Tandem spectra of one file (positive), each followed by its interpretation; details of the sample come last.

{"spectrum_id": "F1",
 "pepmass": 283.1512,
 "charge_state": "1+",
 "peak_list": {"89.0598": [45, "C4H9O2+ loss of C9H15NaO3"], "95.0493": [32, "C6H7O+ loss of C7H17NaO4"], "99.0442": [31, "C5H7O2+ loss of C8H17NaO3"], "109.0650": [17, "C7H9O+ loss of C6H15NaO4"], "133.0860": [22, "C6H13O3+ loss of C7H11NaO2"], "225.1120": 20, "247.1332": 17, "265.1420": [40, "C13H22NaO4+ loss of H2O"], "265.1901": 20, "283.1516": [100, "precursor"]}}
Result: Likely formula C13H24O5 ([M+Na]+, ion C13H24NaO5+). A better scan would help confirm this. (p = 0.73). Retention 2.0 min.

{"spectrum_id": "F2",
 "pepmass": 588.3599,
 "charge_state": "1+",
 "peak_list": {"87.0443": [38, "C4H7O2+"], "89.0599": [100, "C4H9O2+"], "99.0442": [36, "C5H7O2+"], "111.0442": [20, "C6H7O2+"], "133.0860": [63, "C6H13O3+"], "155.0704": [22, "C8H11O3+"], "181.0498": [20, "C9H9O4+"], "193.0862": [22, "C11H13O3+"], "211.0966": [49, "C11H15O4+"], "543.3019": [18, "C24H47O13+ loss of C2H7N"]}}
Result: Likely formula C26H50O13 ([M+NH4]+, ion C26H54NO13+). A better scan would help confirm this. (p = 0.83). Retention 2.0 min.

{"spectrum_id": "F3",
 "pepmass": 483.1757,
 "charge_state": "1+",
 "peak_list": {"123.0441": [23, "C7H7O2+"], "151.0391": [26, "C8H7O3+"], "183.0654": [87, "C9H11O4+"], "213.1023": [14, "C13H13N2O+"], "255.1129": [20, "C15H15N2O2+"], "273.1232": [93, "C15H17N2O3+"], "274.1266": 17, "301.1179": [100, "C16H17N2O4+ loss of C9H10O4"], "302.1229": 16, "483.1720": [16, "precursor"]}}
Result: Likely formula C25H26N2O8 ([M+H]+, ion C25H27N2O8+). (p = 0.76). Retention 2.0 min.

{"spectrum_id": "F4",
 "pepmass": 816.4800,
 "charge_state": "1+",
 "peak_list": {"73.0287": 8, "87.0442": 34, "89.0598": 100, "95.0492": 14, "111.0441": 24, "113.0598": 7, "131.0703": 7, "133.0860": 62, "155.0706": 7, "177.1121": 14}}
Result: Fragments with one fitting formula: 89.0598 C4H9O2+, 87.0442 C4H7O2+, 73.0287 C3H5O2+. Possible markers: 89.0598 (polyethylene glycol unit). Formula: undetermined. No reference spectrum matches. Retention 2.0 min.

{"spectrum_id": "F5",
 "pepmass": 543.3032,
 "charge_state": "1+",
 "peak_list": {"69.0339": [15, "C4H5O+"], "87.0443": [39, "C4H7O2+"], "89.0599": [100, "C4H9O2+"], "99.0442": [34, "C5H7O2+"], "111.0442": [20, "C6H7O2+"], "133.0860": [49, "C6H13O3+"], "137.0599": [11, "C8H9O2+"], "155.0704": [21, "C8H11O3+"], "167.0705": [14, "C9H11O3+"], "181.0497": [29, "C9H9O4+"]}}
Result: Likely formula C24H46O13 ([M+H]+, ion C24H47O13+). (p = 0.90). Retention 2.0 min.
Chance of each structure for C24H46O13 [M+H]+: OCCOCCOCCOCCOCCOC1COC2C(OCCOCCOCCOCCO)COC12 (in silico) (9%); O=C(O)CCCCC(=O)OCCOCCOCCOCCOCCOCCOCCOCCOCCO (4%); none of these (87%)

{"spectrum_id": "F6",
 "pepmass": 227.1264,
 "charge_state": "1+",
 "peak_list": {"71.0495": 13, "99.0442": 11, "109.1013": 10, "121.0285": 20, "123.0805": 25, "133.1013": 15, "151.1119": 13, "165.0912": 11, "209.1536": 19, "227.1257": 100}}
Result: Fragments with one fitting formula: 133.1013 C10H13+, 109.1013 C8H13+. Formula: undetermined. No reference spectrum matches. Retention 2.0 min.

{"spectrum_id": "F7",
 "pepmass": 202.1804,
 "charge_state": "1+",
 "peak_list": {"72.0447": [6, "C3H6NO+ loss of C8H18O"], "107.0856": [5, "C8H11+ loss of C3H13NO2"], "119.0855": 5, "137.0598": 6, "137.0961": 6, "143.1068": [100, "C8H15O2+ loss of C3H9N"], "144.1101": 10, "149.0962": 6, "167.1068": 18, "202.1802": [18, "precursor"]}}
Result: Tentatively Hexanoylcholine, CCCCCC(=O)OCC[N+](C)(C)C (C11H24NO2, [M]+). (p = 0.70). Retention 2.0 min.
Chance of each structure for C11H24NO2 [M]+: Hexanoylcholine, CCCCCC(=O)OCC[N+](C)(C)C (70%); none of these (30%)

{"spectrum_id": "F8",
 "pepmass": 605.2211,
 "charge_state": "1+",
 "peak_list": {"87.0442": [24, "C4H7O2+"], "89.0599": [100, "C4H9O2+"], "99.0442": [24, "C5H7O2+"], "111.0442": [18, "C6H7O2+"], "126.0551": 22, "133.0860": [53, "C6H13O3+"], "155.0706": [16, "C8H11O3+"], "177.1122": [12, "C8H17O4+"], "204.0869": 14, "605.2213": [79, "precursor"]}}
Result: [M+Na]+ of C28H38O13; a weak lead is Lyoniresinol 9'-glucoside, COc1cc(C2c3c(cc(OC)c(O)c3OC)CC(CO)C2COC2OC(CO)C(O)C(O)C2O)cc(OC)c1O or something close to it. A better scan would help confirm this. (p = 0.64). Retention 2.0 min.
Chance of each structure for C28H38O13 [M+Na]+: Lyoniresinol 9'-glucoside, COc1cc(C2c3c(cc(OC)c(O)c3OC)CC(CO)C2COC2OC(CO)C(O)C(O)C2O)cc(OC)c1O (21%); Lyoniresinol 9-glucoside, COc1cc(C2c3c(cc(OC)c(O)c3OC)CC(COC3OC(CO)C(O)C(O)C3O)C2CO)cc(OC)c1O (4%); COc1cc(C2c3c(cc(OC)c(O)c3OC)CC(CO)C2C2(OC)OC(CO)C(O)C(O)C2O)cc(OC)c1O (3%); none of these (72%)

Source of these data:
Source: Homo sapiens
Instrument: Q Exactive
Study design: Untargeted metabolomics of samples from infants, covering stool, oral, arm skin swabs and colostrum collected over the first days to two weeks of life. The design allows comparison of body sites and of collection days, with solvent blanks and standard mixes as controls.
Sample: extract: ethanol-water (9:1); material: feces; method: C18 reverse phase, positive ESI, Q Exactive; time: day 8
Tags: SEED, untargeted metabolomics, fecal
